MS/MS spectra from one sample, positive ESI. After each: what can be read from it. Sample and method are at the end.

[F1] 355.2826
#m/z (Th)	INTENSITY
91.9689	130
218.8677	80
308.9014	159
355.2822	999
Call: The ion is C19H40NaO4+. Another ion of the same compound would help confirm this. Elutes at 5.5 min.

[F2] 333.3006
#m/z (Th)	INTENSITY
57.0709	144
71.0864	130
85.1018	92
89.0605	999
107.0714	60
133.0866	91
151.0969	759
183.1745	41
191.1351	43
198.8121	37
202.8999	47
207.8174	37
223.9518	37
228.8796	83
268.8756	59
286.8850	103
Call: [M+H]+ of C19H40O4; a weak lead is 2-[2-(2-tridecoxyethoxy)ethoxy]ethanol, CCCCCCCCCCCCCOCCOCCOCCO or something close to it. Class: Organooxygen compounds. Confidence 0.62. Elutes at 5.5 min.
Chance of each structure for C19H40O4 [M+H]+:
0.62 2-[2-(2-tridecoxyethoxy)ethoxy]ethanol, CCCCCCCCCCCCCOCCOCCOCCO
0.04 2-[2-[2-(11-methyldodecoxy)ethoxy]ethoxy]ethanol, CC(C)CCCCCCCCCCOCCOCCOCCO
0.34 something else
Assigned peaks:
57.0709 = C4H9+
71.0864 = C5H11+
85.1018 = C6H13+
107.0714 = C4H11O3+
151.0969 = C6H15O4+
183.1745 = C12H23O+

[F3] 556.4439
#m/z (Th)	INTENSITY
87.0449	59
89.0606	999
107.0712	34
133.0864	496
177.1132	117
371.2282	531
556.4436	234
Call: [M+NH4]+ of C28H58O9; probably Octaethylene glycol monododecyl ether, CCCCCCCCCCCCOCCOCCOCCOCCOCCOCCOCCOCCO or a near isomer. Confidence 0.74. Elutes at 5.6 min.
Chance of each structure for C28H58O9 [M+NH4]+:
0.74 Octaethylene glycol monododecyl ether, CCCCCCCCCCCCOCCOCCOCCOCCOCCOCCOCCOCCO
0.26 something else
Assigned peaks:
87.0449 = C4H7O2+
89.0606 = C4H9O2+
133.0864 = C6H13O3+
177.1132 = C8H17O4+
371.2282 = C16H35O9+
556.4436 = C28H62NO9+ precursor

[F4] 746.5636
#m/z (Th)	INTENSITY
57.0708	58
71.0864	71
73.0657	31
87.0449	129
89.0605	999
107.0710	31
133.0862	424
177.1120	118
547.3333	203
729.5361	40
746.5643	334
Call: Tentative composition C37H80NO13+. Confidence 0.66. Elutes at 5.6 min.
Chance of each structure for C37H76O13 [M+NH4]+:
0.16 CCCCCCCCCCCCCOCCOCCOCCOCCOCCOCCOCCOCCOCCOCCOCCOCCO
0.06 CCCCCCCCCCCC(C)OCCOCCOCCOCCOCCOCCOCCOCCOCCOCCOCCOCCO (in silico)
0.78 something else
Assigned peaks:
57.0708 = C4H9+
71.0864 = C5H11+
87.0449 = C4H7O2+
89.0605 = C4H9O2+
133.0862 = C6H13O3+
177.1120 = C8H17O4+
547.3333 = C24H51O13+
746.5643 = C37H80NO13+ precursor

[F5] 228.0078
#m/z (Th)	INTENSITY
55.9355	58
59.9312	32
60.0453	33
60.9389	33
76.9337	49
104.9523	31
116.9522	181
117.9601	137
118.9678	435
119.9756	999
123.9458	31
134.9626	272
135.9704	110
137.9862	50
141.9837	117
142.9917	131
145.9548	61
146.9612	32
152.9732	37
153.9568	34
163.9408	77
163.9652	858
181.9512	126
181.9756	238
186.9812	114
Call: Likely inorganic or metal-containing ion. Confidence 0.80. Elutes at 5.6 min.

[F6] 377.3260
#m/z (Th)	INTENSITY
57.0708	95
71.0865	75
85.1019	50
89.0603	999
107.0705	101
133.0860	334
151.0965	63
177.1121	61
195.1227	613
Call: [M+H]+ of C21H44O5; a weak lead is 2-[2-[2-(2-tridecoxyethoxy)ethoxy]ethoxy]ethanol, CCCCCCCCCCCCCOCCOCCOCCOCCO or something close to it. Confidence 0.58. Elutes at 5.7 min.
Chance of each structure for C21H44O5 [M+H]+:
0.58 2-[2-[2-(2-tridecoxyethoxy)ethoxy]ethoxy]ethanol, CCCCCCCCCCCCCOCCOCCOCCOCCO
0.42 something else
Assigned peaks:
57.0708 = C4H9+
71.0865 = C5H11+
85.1019 = C6H13+
107.0705 = C4H11O3+
151.0965 = C6H15O4+
195.1227 = C8H19O5+

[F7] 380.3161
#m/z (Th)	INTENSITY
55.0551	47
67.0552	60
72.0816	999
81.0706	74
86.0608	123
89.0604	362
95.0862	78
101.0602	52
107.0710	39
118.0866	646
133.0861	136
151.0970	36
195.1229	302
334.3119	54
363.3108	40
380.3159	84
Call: C23H42NO3+; most likely C23H41NO3 as [M+H]+. No structure assigned. Confidence 0.98. Elutes at 5.7 min.
Assigned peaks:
55.0551 = C4H7+
67.0552 = C5H7+
72.0816 = C4H10N+
81.0706 = C6H9+
86.0608 = C4H8NO+
95.0862 = C7H11+
101.0602 = C5H9O2+
118.0866 = C5H12NO2+
334.3119 = C22H40NO+
380.3159 = C23H42NO3+ precursor

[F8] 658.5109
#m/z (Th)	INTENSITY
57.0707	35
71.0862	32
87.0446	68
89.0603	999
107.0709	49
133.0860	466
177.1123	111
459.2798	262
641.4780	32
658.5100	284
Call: C33H72NO11+; most likely C33H68O11 as [M+NH4]+. No structure assigned. Confidence 0.77. Elutes at 5.7 min.
Chance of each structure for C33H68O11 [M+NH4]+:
0.23 C13-Alcohol-10-ethoxylate, CCCCCCCCCCCCCOCCOCCOCCOCCOCCOCCOCCOCCOCCOCCO
0.20 CCCCCCCCCCCC(C)OCCOCCOCCOCCOCCOCCOCCOCCOCCOCCO
0.05 CC(C)CCCCCCCCCCOCCOCCOCCOCCOCCOCCOCCOCCOCCOCCO
0.52 something else
Assigned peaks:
87.0446 = C4H7O2+
89.0603 = C4H9O2+
107.0709 = C4H11O3+
133.0860 = C6H13O3+
177.1123 = C8H17O4+
459.2798 = C20H43O11+
658.5100 = C33H72NO11+ precursor

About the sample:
Organism or sample type: Solanum tuberosum
Instrument: Orbitrap
Extract: methanol with 1% acetic acid
Material: tuber skin (periderm)
Accession: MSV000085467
